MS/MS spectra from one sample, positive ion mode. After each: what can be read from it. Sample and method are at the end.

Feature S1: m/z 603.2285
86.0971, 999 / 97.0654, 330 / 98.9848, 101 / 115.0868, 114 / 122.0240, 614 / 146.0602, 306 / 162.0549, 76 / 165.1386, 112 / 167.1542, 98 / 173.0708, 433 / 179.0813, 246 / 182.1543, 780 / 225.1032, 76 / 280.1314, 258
Fragments with one fitting formula: 165.1386 C10H17N2+, 115.0868 C5H11N2O+, 97.0654 C6H9O+, 86.0971 C5H12N+. Formula: undetermined. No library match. Retention time: 15.1 min.

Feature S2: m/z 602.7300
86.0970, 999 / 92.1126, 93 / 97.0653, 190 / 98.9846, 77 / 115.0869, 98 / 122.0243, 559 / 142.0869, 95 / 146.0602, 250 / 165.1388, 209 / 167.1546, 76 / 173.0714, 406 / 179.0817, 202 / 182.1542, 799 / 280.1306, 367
Fragments with one fitting formula: 167.1546 C10H19N2+, 165.1388 C10H17N2+, 142.0869 C7H12NO2+, 115.0869 C5H11N2O+, 97.0653 C6H9O+, 86.0970 C5H12N+. Formula: undetermined. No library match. Retention time: 15.1 min.

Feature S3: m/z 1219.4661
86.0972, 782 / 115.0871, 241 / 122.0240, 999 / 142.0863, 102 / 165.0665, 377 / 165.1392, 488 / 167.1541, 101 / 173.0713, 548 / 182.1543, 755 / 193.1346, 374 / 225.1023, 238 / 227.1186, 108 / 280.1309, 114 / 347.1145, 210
Fragments with one fitting formula: 165.1392 C10H17N2+, 115.0871 C5H11N2O+, 86.0972 C5H12N+. Formula: undetermined. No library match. Retention time: 15.2 min.

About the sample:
Sample origin: Theonella swinhoei
Mass spectrometer: Q Exactive
Preparation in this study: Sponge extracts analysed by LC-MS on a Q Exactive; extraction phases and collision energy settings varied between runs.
Project: Theonella swinhoei (white chemotype)
